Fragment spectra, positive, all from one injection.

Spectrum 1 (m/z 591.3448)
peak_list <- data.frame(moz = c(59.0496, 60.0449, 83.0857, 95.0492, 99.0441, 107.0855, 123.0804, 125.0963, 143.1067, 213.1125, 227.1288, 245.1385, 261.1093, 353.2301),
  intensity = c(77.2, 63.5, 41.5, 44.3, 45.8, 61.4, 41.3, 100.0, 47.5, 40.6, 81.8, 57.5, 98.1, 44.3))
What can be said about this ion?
Low-mass fragments fit 107.0855 C8H11+, 83.0857 C6H11+, 60.0449 C2H6NO+, 59.0496 C3H7O+. Retention 178 s.

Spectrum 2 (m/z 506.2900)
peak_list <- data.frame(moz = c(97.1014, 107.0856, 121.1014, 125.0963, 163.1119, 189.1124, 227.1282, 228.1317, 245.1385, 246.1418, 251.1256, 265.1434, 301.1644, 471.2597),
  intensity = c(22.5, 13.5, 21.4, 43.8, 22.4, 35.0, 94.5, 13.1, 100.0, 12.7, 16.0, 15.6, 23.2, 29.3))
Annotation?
Low-mass fragments fit 121.1014 C9H13+, 107.0856 C8H11+, 97.1014 C7H13+. Retention 179 s.

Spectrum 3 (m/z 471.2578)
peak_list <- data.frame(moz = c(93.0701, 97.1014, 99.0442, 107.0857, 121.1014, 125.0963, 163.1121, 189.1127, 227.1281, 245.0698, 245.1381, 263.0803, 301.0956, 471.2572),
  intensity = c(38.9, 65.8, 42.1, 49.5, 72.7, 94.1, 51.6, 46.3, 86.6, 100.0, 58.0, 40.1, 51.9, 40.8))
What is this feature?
Ion formula probably C24H39O9+. (p = 0.88). Retention 179 s.
Peak assignments: 93.0701 C7H9+; 97.1014 C7H13+; 99.0442 C5H7O2+; 107.0857 C8H11+; 121.1014 C9H13+; 163.1121 C11H15O+; 189.1127 C9H17O4+; 227.1281 C12H19O4+; 245.1381 C12H21O5+; 471.2572 C24H39O9+ (precursor)

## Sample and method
Source: Homo sapiens
Acquired on: Q Exactive
Run details: extract: ethanol-water (9:1); time: day 2; method: C18 reverse phase, positive ESI, Q Exactive; material: arm skin swab
Accession: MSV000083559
